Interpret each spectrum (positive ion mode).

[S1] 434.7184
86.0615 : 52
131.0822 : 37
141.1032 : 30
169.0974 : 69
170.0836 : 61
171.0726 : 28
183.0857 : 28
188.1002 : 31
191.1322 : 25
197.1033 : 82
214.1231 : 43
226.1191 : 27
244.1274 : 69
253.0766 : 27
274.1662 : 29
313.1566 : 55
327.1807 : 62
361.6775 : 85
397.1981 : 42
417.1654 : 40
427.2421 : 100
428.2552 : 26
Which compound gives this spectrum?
By mass alone: 169.0974 C8H13N2O2+. Retention 1.0 min.

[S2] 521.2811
81.0335 : 13 [C5H5O+]
86.0606 : 31 [C4H8NO+]
98.0618 : 13
132.1030 : 42 [C6H14NO2+]
138.0532 : 14
142.0473 : 14
152.0844 : 15
183.0086 : 14
185.0917 : 13 [C8H13N2O3+]
189.0901 : 13 [C10H11N3O+•]
190.1057 : 12
197.1293 : 65 [C10H17N2O2+]
199.1394 : 16
225.1230 : 40 [C11H17N2O3+]
227.1025 : 13 [C10H15N2O4+]
233.1089 : 14
243.1312 : 100
272.8909 : 14
277.1057 : 14 [C13H15N3O4+•]
329.0287 : 13
333.0375 : 13
346.6740 : 14
Identity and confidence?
Tentative composition C22H41N4O10+. Another ion of the same compound would help confirm this. Retention 1.5 min.

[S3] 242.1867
82.0649 : 12 [C5H8N+ (loss of C7H16N2O2)]
83.0604 : 15 [C4H7N2+ (loss of C8H17NO2)]
84.0810 : 76 [C5H10N+ (loss of C7H14N2O2)]
85.0394 : 20 [C3H5N2O+ (loss of C9H19NO)]
86.0973 : 41 [C5H12N+ (loss of C7H12N2O2)]
96.0814 : 21 [C6H10N+ (loss of C6H14N2O2)]
112.0758 : 10 [C6H10NO+ (loss of C6H14N2O)]
113.0362 : 11
113.0722 : 10
113.1080 : 20 [C6H13N2+ (loss of C6H11NO2)]
127.0501 : 57 [C5H7N2O2+ (loss of C7H17N)]
141.1009 : 58
152.1439 : 32 [C10H18N+ (loss of C2H6N2O2)]
159.0752 : 9
170.1061 : 11
180.1382 : 9 [C11H18NO+ (loss of CH6N2O)]
197.1670 : 29
198.1242 : 19 [C9H16N3O2+ (loss of C3H8)]
198.1700 : 9
214.1172 : 9
225.1599 : 100 [C12H21N2O2+ (loss of NH3)]
242.1876 : 10 [C12H24N3O2+ (precursor)]
What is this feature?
Tentative composition C12H24N3O2+. This scan alone may not settle the call. Retention 1.4 min.
Ranked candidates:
H-Lys-Leu-OH, CC(C)CC(NC(=O)C(N)CCCCN)C(=O)O as [M+H-H2O]+ 28%
3-(4-aminobutyl)-6-(2-methylpropyl)piperazine-2,5-dione, CC(C)CC1NC(=O)C(CCCCN)NC1=O as [M+H]+ 5%
something else 67%

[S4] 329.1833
84.0439 : 18 [C4H6NO+]
86.0972 : 41 [C5H12N+]
98.0245 : 18 [C4H4NO2+]
98.9773 : 8
116.0712 : 21 [C5H10NO2+]
120.0817 : 19 [C8H10N+]
124.0766 : 15 [C7H10NO+]
127.0871 : 52 [C6H11N2O+]
130.0678 : 9
131.1185 : 15 [C6H15N2O+ (loss of C8H10N2O4)]
132.0815 : 20 [C9H10N+ (loss of C5H15N3O5)]
141.1023 : 60 [C7H13N2O+ (loss of C7H12N2O4)]
144.0825 : 10
155.0170 : 8
169.0964 : 33 [C8H13N2O2+ (loss of C6H12N2O3)]
172.0861 : 10 [C10H10N3+ (loss of C4H15NO5)]
186.1258 : 100
201.0871 : 17 [C8H13N2O4+ (loss of C6H12N2O)]
202.0849 : 12
249.1207 : 10
264.1220 : 21 [C12H16N4O3+•]
292.1248 : 12
What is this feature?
Likely formula C14H24N4O5 ([M+H]+, ion C14H25N4O5+). This scan alone may not settle the call. Retention 1.4 min.
Ranked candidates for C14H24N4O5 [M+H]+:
Asn-Val-Pro, CC(C)C(NC(=O)C(N)CC(N)=O)C(=O)N1CCCC1C(=O)O 29%
something else 71%

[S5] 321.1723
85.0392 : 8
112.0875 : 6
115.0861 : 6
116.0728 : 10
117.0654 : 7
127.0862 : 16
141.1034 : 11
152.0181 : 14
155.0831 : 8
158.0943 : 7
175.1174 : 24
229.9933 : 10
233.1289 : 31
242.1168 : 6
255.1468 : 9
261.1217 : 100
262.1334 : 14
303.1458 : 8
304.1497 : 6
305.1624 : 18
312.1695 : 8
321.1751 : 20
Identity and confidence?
By mass alone: 127.0862 C6H11N2O+, 112.0875 C5H10N3+. Retention 1.0 min.

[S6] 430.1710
86.0613 : 14
100.0689 : 11
120.0765 : 20
150.0922 : 11 [C9H12NO+]
166.0898 : 14
171.0802 : 26 [C12H11O+]
178.0828 : 19
187.0758 : 15 [C12H11O2+]
190.0870 : 12 [C11H12NO2+]
198.0934 : 18
217.1006 : 12 [C17H13+]
231.1304 : 12
234.1132 : 68 [C13H16NO3+ (loss of C6H12O7)]
235.1197 : 30 [C13H17NO3+•]
243.1349 : 11
244.1042 : 14
252.1230 : 13 [C13H18NO4+ (loss of C6H10O6)]
262.1034 : 28
263.1060 : 10
280.1190 : 100 [C14H18NO5+ (loss of C5H10O5)]
366.1507 : 13
415.9256 : 11
Annotation?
Likely formula C19H27NO10 ([M+H]+, ion C19H28NO10+). This scan alone may not settle the call. Retention 1.5 min.

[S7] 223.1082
84.0823 : 3
84.9585 : 3
86.8671 : 2
91.0552 : 3
93.0669 : 4 [C2H9N2O2+ (loss of C9H6O)]
103.0544 : 19 [C8H7+ (loss of C3H8N2O3)]
107.0493 : 3
112.0939 : 4
113.9656 : 3
118.9236 : 4
120.0812 : 100 [C8H10N+ (loss of C3H5NO3)]
121.0832 : 9
130.0690 : 5
132.0425 : 3
132.0795 : 2
137.0744 : 2
141.0665 : 4
152.1173 : 6
154.9461 : 3
160.0866 : 3
180.1127 : 17
197.1672 : 3
Identity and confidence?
Likely formula C11H14N2O3 ([M+H]+, ion C11H15N2O3+). Class: Carboxylic acids and derivatives. Retention 1.4 min.
Ranked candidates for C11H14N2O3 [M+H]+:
Glycyl-phenylalanine, NCC(=O)NC(Cc1ccccc1)C(=O)O 7%
2-(methylcarbamoylamino)-3-phenylpropanoic acid, CNC(=O)NC(Cc1ccccc1)C(=O)O 4%
something else 89%

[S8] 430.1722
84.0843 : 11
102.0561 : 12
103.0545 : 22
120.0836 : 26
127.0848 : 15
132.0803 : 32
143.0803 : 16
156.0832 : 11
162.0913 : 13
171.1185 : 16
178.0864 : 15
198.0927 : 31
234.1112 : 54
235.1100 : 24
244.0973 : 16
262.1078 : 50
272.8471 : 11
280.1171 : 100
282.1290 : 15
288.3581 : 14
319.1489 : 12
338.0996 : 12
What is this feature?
Ion formula C19H28NO10+; adduct and structure open. This scan alone may not settle the call. Retention 1.4 min.

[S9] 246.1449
84.0453 : 6 [C4H6NO+ (loss of C6H14N2O3)]
84.0819 : 7
85.0414 : 8
86.0607 : 11 [C4H8NO+ (loss of C6H12N2O3)]
86.0965 : 19 [C5H12N+ (loss of C5H8N2O4)]
87.0554 : 10 [C3H7N2O+ (loss of C7H13NO3)]
98.0255 : 20
110.0234 : 41 [C5H4NO2+ (loss of C5H16N2O2)]
112.0238 : 6
113.1077 : 57 [C6H13N2+ (loss of C4H7NO4)]
124.0408 : 10
139.0505 : 8
141.0637 : 6
141.1021 : 100 [C7H13N2O+ (loss of C3H7NO3)]
142.1053 : 9
155.1169 : 9
166.0868 : 42 [C9H12NO2+ (loss of CH8N2O2)]
183.1115 : 6
187.1092 : 32
198.1227 : 12
212.0937 : 18
244.1284 : 17
Annotation?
[M+H]+ of C10H19N3O4; a weak lead is Asn-Leu, CC(C)CC(NC(=O)C(N)CC(N)=O)C(=O)O or something close to it. Class: Carboxylic acids and derivatives. Retention 1.2 min.
Ranked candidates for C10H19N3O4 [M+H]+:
Asn-Leu, CC(C)CC(NC(=O)C(N)CC(N)=O)C(=O)O 62%
Asparaginyl-Isoleucine, CCC(C)C(NC(=O)C(N)CC(N)=O)C(=O)O 4%
something else 34%

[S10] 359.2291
86.0972 : 63 [C5H12N+]
87.1009 : 16
102.0590 : 11
116.0698 : 9
129.0660 : 32 [C5H9N2O2+]
129.1022 : 8 [C6H13N2O+]
130.0493 : 13 [C5H8NO3+]
130.0892 : 12
147.0782 : 24
148.0781 : 7
167.0833 : 7
183.1111 : 14
183.1491 : 10 [C10H19N2O+ (loss of C6H12N2O4)]
185.0939 : 11 [C11H11N3+•]
185.1648 : 100 [C10H21N2O+ (loss of C6H10N2O4)]
201.1237 : 29 [C9H17N2O3+ (loss of C7H14N2O2)]
213.1606 : 23 [C11H21N2O2+ (loss of C5H10N2O3)]
215.1113 : 8
229.1143 : 15
244.0120 : 8
246.1087 : 23 [C9H16N3O5+ (loss of C7H15N)]
343.1960 : 12
Identity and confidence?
Tentative composition C16H31N4O5+. Retention 1.1 min.
Ranked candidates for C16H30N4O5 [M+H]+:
Leu-Val-Gln, CC(C)CC(N)C(=O)NC(C(=O)NC(CCC(N)=O)C(=O)O)C(C)C 34%
Val-Ile-Gln, CCC(C)C(NC(=O)C(N)C(C)C)C(=O)NC(CCC(N)=O)C(=O)O 5%
something else 61%

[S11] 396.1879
86.0984 : 9
87.0347 : 4
88.0386 : 5 [C3H6NO2+]
97.0291 : 4
115.0400 : 5 [C5H7O3+]
131.0567 : 6
132.1015 : 6 [C6H14NO2+]
174.1168 : 4
182.1188 : 11
190.0690 : 4
200.1277 : 73 [C10H18NO3+ (loss of C6H12O7)]
201.1304 : 11
210.1093 : 4
212.1331 : 4
218.1375 : 13
219.1443 : 3
228.1242 : 19
229.1263 : 4
246.1336 : 100 [C11H20NO5+ (loss of C5H10O5)]
247.1383 : 12
332.1719 : 12
378.1720 : 5
What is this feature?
Likely formula C16H29NO10 ([M+H]+, ion C16H30NO10+). Retention 1.0 min.

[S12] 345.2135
86.0965 : 100 [C5H12N+]
114.0893 : 9
115.0902 : 10
120.0798 : 26
129.1036 : 19
133.0597 : 51
134.0638 : 16
136.0628 : 9
141.1111 : 9
166.0846 : 14
173.1280 : 9 [C8H17N2O2+ (loss of C7H12N2O3)]
174.1362 : 13
183.1458 : 17
184.1030 : 9
185.1643 : 74 [C10H21N2O+ (loss of C5H8N2O4)]
186.1655 : 11
227.0965 : 11
228.1071 : 13
229.1270 : 11
246.1444 : 31 [C10H20N3O4+ (loss of C5H9NO)]
247.1488 : 15
318.6631 : 9
What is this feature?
Tentative composition C15H29N4O5+. This spectrum alone may not be enough to confirm it. Retention 1.2 min.
Ranked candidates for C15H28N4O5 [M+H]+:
Val-Asn-Leu, CC(C)CC(NC(=O)C(CC(N)=O)NC(=O)C(N)C(C)C)C(=O)O 9%
Val-Asn-Ile, CCC(C)C(NC(=O)C(CC(N)=O)NC(=O)C(N)C(C)C)C(=O)O 3%
something else 88%

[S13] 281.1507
84.0447 : 5 [C4H6NO+ (loss of C10H15NO3)]
84.0807 : 5 [C5H10N+ (loss of C9H11NO4)]
91.0562 : 11
92.0549 : 5
95.0615 : 6
98.0940 : 6
113.1061 : 6
115.0657 : 6
119.0499 : 20 [C8H7O+ (loss of C6H14N2O3)]
120.0807 : 49 [C8H10N+ (loss of C6H11NO4)]
132.0647 : 14 [C5H10NO3+ (loss of C9H11NO)]
136.0762 : 100 [C8H10NO+ (loss of C6H11NO3)]
137.0791 : 8
138.0786 : 6
165.0539 : 29 [C9H9O3+ (loss of C5H12N2O)]
169.1726 : 5
180.0855 : 6
180.1208 : 6
182.0795 : 12
193.9266 : 8
220.0942 : 11
235.9471 : 7
What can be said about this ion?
Tentative composition C14H21N2O4+. This scan alone may not settle the call. Retention 1.5 min.
Ranked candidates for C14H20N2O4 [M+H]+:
2-(butylcarbamoylamino)-3-(4-hydroxyphenyl)propanoic acid, CCCCNC(=O)NC(Cc1ccc(O)cc1)C(=O)O 6%
2-(3-aminopentanoylamino)-3-(4-hydroxyphenyl)propanoic acid, CCC(N)CC(=O)NC(Cc1ccc(O)cc1)C(=O)O 4%
CC(C)CNC(=O)NC(Cc1ccc(O)cc1)C(=O)O 3%
CCC(C)NC(=O)NC(Cc1ccc(O)cc1)C(=O)O 3%
something else 84%

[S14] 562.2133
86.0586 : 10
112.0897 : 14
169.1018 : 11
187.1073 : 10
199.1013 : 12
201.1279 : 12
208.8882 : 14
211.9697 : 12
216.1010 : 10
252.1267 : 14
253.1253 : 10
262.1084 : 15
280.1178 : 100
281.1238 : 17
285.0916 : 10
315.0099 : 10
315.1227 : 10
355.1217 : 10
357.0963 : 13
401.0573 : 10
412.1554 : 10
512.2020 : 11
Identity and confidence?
Tentative composition C24H36NO14+. This scan alone may not settle the call. Retention 1.4 min.

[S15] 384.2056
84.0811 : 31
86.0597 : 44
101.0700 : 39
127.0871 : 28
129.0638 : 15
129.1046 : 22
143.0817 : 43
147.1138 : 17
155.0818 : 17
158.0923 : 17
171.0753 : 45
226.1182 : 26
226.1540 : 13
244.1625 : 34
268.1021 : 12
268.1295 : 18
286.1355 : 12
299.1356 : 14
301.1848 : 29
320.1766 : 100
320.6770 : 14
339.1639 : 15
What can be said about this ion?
By mass alone: 158.0923 C6H12N3O2+, 155.0818 C7H11N2O2+, 143.0817 C6H11N2O2+, 127.0871 C6H11N2O+, 86.0597 C4H8NO+, 84.0811 C5H10N+. Possible markers: 84.0811 (lysine or pipecolate immonium). Retention 1.1 min.

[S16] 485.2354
86.0560 : 9
120.0833 : 19
129.0659 : 9 [C5H9N2O2+]
133.0589 : 9
144.1239 : 9 [C5H14N5+]
149.0590 : 11 [C9H9O2+]
155.0805 : 23 [C5H9N5O+•]
169.0985 : 10
171.0741 : 29
174.0352 : 12
183.1119 : 12 [C7H13N5O+•]
215.1461 : 10
226.1190 : 10 [C10H16N3O3+]
247.0565 : 10 [C8H11N2O7+]
260.1238 : 94 [C10H18N3O5+]
261.1275 : 20
268.1254 : 15 [C7H18N5O6+]
317.9818 : 9
339.1732 : 8
357.1771 : 100 [C15H25N4O6+ (loss of C5H8N2O2)]
358.1813 : 21
397.8560 : 8
Identity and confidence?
Tentative composition C20H33N6O8+. This scan alone may not settle the call. Retention 1.2 min.

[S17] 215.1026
82.0609 : 8
83.0503 : 14
85.0261 : 7
85.0414 : 31
86.0945 : 8
91.0544 : 15 [C7H7+ (loss of C2H8N2O4)]
99.0925 : 40 [C5H11N2+ (loss of C4H4O4)]
116.0715 : 100 [C5H10NO2+ (loss of C4H5NO2)]
117.0724 : 10
120.0786 : 8
127.0867 : 60 [C6H11N2O+ (loss of C3H4O3)]
128.0896 : 16
142.0360 : 10
167.0308 : 7
169.0163 : 8
170.0259 : 7
172.0288 : 8
180.9118 : 7
187.1284 : 16
188.0367 : 8
205.1103 : 7
205.9276 : 7
Annotation?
Likely formula C9H14N2O4 ([M+H]+, ion C9H15N2O4+). Class: Carboxylic acids and derivatives. Retention 1.4 min.

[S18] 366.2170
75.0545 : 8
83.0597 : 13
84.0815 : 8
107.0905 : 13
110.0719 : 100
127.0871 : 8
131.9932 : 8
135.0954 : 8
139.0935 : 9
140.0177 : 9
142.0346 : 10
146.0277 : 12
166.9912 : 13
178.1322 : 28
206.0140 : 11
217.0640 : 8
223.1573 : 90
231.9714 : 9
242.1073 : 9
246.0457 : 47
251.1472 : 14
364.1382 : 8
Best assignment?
By mass alone: 127.0871 C6H11N2O+. Retention 1.5 min.

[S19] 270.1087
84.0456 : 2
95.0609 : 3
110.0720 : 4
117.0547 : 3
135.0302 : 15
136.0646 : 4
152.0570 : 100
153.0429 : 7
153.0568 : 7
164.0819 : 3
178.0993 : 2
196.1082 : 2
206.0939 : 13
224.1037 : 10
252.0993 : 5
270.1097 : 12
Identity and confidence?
Tentative composition C11H16N3O5+. Another ion of the same compound would help confirm this. Retention 1.0 min.

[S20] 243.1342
84.0449 : 80 [C4H6NO+ (loss of C7H13NO3)]
84.0810 : 31 [C5H10N+ (loss of C6H9NO4)]
85.0399 : 6 [C3H5N2O+ (loss of C8H14O3)]
85.0826 : 5
86.0968 : 100 [C5H12N+ (loss of C6H7NO4)]
96.0817 : 7 [C6H10N+ (loss of C5H9NO4)]
97.0656 : 4 [C6H9O+ (loss of C5H10N2O3)]
112.0757 : 7 [C6H10NO+ (loss of C5H9NO3)]
113.1066 : 24 [C6H13N2+ (loss of C5H6O4)]
129.1035 : 8
132.1008 : 9
141.1023 : 38 [C7H13N2O+ (loss of C4H6O3)]
142.1052 : 8
152.1445 : 13 [C10H18N+ (loss of CHNO4)]
153.1475 : 4
169.0963 : 6 [C8H13N2O2+ (loss of C3H6O2)]
170.1021 : 4
180.1411 : 8
197.1258 : 5
197.1633 : 14
225.1606 : 58
226.1622 : 9
What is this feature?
Tentative composition C11H19N2O4+. This scan alone may not settle the call. Retention 1.5 min.

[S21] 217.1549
84.0537 : 5
84.0820 : 14
98.9793 : 6
99.0913 : 13 [C5H11N2+ (loss of C5H10O3)]
114.0380 : 9
116.0707 : 100 [C5H10NO2+ (loss of C5H11NO)]
126.0541 : 10
127.0856 : 6
129.9582 : 5
136.9305 : 6
138.9694 : 12
151.0530 : 30
152.0579 : 13
154.9393 : 7
155.0778 : 21
156.0015 : 6
156.1072 : 6
160.0453 : 9
170.0941 : 5
174.0547 : 7
184.0919 : 6
195.0522 : 6
Best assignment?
Tentative composition C10H21N2O3+. Retention 1.0 min.

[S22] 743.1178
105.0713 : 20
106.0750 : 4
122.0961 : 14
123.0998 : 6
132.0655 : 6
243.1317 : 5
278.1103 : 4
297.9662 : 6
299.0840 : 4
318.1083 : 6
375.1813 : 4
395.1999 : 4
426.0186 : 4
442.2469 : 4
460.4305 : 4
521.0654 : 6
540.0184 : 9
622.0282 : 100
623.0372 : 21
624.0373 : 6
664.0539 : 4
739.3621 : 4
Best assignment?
By mass alone: 132.0655 C5H10NO3+, 122.0961 C8H12N+. Retention 1.5 min.

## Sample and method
Organism: Bacteroides fragilis
Acquired on: maXis
Preparation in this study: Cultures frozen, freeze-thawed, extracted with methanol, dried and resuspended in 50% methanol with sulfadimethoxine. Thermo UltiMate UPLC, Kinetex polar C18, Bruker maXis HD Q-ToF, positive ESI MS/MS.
Extract: methanol
Method: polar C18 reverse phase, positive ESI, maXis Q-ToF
Medium: fecal culture medium with bile salts
Strain: Bacteroides fragilis CL07T12C05
Time: 72 h anaerobic incubation
Material: bacterial culture
Data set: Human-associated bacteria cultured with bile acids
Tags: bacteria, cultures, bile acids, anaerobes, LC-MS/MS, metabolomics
